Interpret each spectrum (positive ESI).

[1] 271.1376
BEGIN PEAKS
83.0628  4.3
84.0793  4.6 "C5H10N+"
110.0716  14.5
112.0781  5.1
114.0653  12.3 "C4H8N3O+"
116.0689  4.9 "C5H10NO2+"
135.0295  4.3 "C5H3N4O+"
137.0439  100.0 "C5H5N4O+"
138.0422  6.4
138.1003  9.0 "C7H12N3+"
152.0515  4.5
153.0534  11.6 "C8H9O3+"
154.0437  5.7
158.0787  5.0 "C7H12NO3+"
166.0967  32.0 "C8H12N3O+"
167.0997  5.9
168.1101  5.9
180.0493  4.8
184.1039  9.5
193.0613  4.3
198.0540  5.9
201.0230  4.4
212.0993  7.2 "C9H14N3O3+"
226.1090  5.0
229.1250  4.9
271.1355  12.0 "C11H19N4O4+ (precursor)"
END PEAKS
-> [M+H]+ of C11H18N4O4; best candidate, uncertain: CC(=O)NC(CCCNc1nc(O)c(C)[nH]1)C(=O)O. Confidence 0.58. Observed at 20 s.
Structure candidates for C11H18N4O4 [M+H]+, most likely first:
  CC(=O)NC(CCCNc1nc(O)c(C)[nH]1)C(=O)O (58%)
  other (42%)

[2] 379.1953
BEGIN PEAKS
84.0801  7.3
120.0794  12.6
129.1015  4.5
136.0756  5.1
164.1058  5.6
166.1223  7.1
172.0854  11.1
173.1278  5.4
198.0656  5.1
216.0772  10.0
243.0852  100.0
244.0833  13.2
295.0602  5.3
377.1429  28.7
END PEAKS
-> Fragments with one fitting formula: 164.1058 C10H14NO+, 120.0794 C8H10N+, 84.0801 C5H10N+. Observed at 170 s.

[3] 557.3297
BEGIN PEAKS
70.0665  6.3
86.0965  6.4 "C5H12N+"
133.0577  7.0
187.1419  46.1 "C9H19N2O2+"
188.1468  6.0
213.0858  14.1
215.1372  32.3 "C10H19N2O3+"
216.1411  4.1
230.1118  100.0 "C9H16N3O4+"
231.1132  7.9
343.2003  4.5
END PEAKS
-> C25H45N6O8+; most likely C25H44N6O8 as [M+H]+. No structure assigned. Confidence 0.84. Observed at 175 s.

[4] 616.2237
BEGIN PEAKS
148.0020  58.0
248.9812  17.0
269.9373  23.4
289.9442  29.6
331.9539  15.7
393.2381  75.6
393.9697  24.4
395.9641  18.4
411.2488  44.7
412.2605  30.4
415.9682  16.1
455.9868  23.6
477.9916  64.4
500.2404  32.3
518.2491  24.8 "C26H41NNaO6S+"
536.2659  100.0
537.2627  55.7 "C26H42NaO10+"
539.9992  72.1
558.0176  29.2
END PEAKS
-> C26H43NNaO10S2+; most likely C26H43NO10S2 as [M+Na]+. No structure assigned. A better scan would help confirm this. Confidence 0.89. Observed at 228 s.

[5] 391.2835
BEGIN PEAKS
93.0729  5.2
95.0851  7.2 "C7H11+"
105.0689  10.6 "C8H9+"
107.0853  7.1 "C8H11+"
119.0834  10.0 "C9H11+"
121.1004  9.6 "C9H13+"
131.0826  8.0
133.1002  26.3 "C10H13+"
135.1137  10.4
145.0990  29.2 "C11H13+"
147.1135  12.9
149.1308  8.7 "C11H17+"
157.0976  11.5
159.1154  56.7 "C12H15+"
160.1192  7.0
161.1300  20.1 "C12H17+"
171.1139  10.7 "C13H15+"
173.1296  13.6 "C13H17+"
174.1362  4.9
175.1453  6.0 "C13H19+"
177.1239  13.3
185.1310  8.4 "C14H17+"
189.1237  6.2
199.1450  19.4 "C15H19+"
207.1364  6.6 "C13H19O2+"
213.1623  10.8 "C16H21+"
227.1422  5.2
227.1765  5.7 "C17H23+"
231.1724  5.4 "C16H23O+"
337.2552  10.5
338.2549  6.6
353.2479  5.3
355.2610  68.7 "C24H35O2+"
356.2647  16.4
373.2736  15.2
389.2497  100.0
END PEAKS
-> C24H39O4+; most likely C24H38O4 as [M+H]+. No structure assigned. Confidence 0.81. Observed at 298 s.
Structure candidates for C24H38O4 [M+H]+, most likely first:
  3beta,7beta-Dihydroxychol-5-en-24-oic Acid, CC(CCC(=O)O)C1CCC2C3C(O)C=C4CC(O)CCC4(C)C3CCC12C (6%)
  CC(CCC(=O)O)C1CCC2C3CC(=O)C4CC(O)CCC4(C)C3CCC12C (6%)
  other (88%)

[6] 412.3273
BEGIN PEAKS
103.0554  4.0
107.0831  10.0
119.0833  100.0 "C9H11+"
120.0861  9.5
135.0784  14.1 "C9H11O+"
END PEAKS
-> [M+NH4]+ of C20H42O7; best candidate, uncertain: CCCCCCCCOCCOCCOCCOCCOCCOCCO. Confidence 0.54. Observed at 350 s.
Structure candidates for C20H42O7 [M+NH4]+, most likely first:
  CCCCCCCCOCCOCCOCCOCCOCCOCCO (54%)
  other (46%)

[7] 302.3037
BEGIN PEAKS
88.0747  5.6 "C4H10NO+"
106.0845  10.8 "C4H12NO2+"
135.1145  4.3 "C10H15+"
284.2954  8.4
285.2985  5.6
302.3035  100.0 "C18H40NO2+ (precursor)"
END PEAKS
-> The ion is C18H40NO2+. Confidence 0.92. Observed at 357 s.
Structure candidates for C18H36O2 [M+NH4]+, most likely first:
  stearic acid, CCCCCCCCCCCCCCCCCC(=O)O (30%)
  other (70%)

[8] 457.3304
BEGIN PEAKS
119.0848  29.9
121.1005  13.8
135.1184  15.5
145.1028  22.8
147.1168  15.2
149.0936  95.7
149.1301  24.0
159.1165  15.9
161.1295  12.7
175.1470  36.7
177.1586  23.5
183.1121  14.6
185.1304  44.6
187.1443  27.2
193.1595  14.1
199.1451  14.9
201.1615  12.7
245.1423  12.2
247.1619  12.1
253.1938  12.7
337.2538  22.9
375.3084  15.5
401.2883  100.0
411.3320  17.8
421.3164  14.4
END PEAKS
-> The ion is C29H45O4+. Observed at 398 s.

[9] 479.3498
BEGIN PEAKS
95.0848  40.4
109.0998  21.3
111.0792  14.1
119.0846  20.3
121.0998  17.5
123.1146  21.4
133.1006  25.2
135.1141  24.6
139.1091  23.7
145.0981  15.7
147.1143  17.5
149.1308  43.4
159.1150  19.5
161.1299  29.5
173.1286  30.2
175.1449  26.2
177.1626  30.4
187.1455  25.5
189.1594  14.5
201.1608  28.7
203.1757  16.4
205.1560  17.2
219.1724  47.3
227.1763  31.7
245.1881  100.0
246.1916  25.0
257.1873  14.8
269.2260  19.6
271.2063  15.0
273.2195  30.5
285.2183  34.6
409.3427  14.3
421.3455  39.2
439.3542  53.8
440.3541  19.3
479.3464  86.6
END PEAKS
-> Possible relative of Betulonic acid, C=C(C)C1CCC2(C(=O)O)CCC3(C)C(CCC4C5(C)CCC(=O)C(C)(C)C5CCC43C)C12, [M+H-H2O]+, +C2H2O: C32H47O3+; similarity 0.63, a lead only. Fragments with one fitting formula: 159.1150 C12H15+, 149.1308 C11H17+, 133.1006 C10H13+, 121.0998 C9H13+, 119.0846 C9H11+, 109.0998 C8H13+, 95.0848 C7H11+. Observed at 448 s.

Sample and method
Sample origin: Mus musculus
Acquired on: maXis
Preparation in this study: Extraction with 50% MeOH containing sulfamethazine, resuspended in 50% MeOH; C18 reversed-phase UHPLC, Bruker maXis Impact, positive mode LC-MS/MS.
Treatment: control (no stimulation)
Extract: 50% methanol
Time: post-injection day 9
Material: fecal pellet
Method: C18 UHPLC maXis positive
Latitude and longitude as deposited: 34.15 N, 118.14 W
Genotype: TH-Cre
Title: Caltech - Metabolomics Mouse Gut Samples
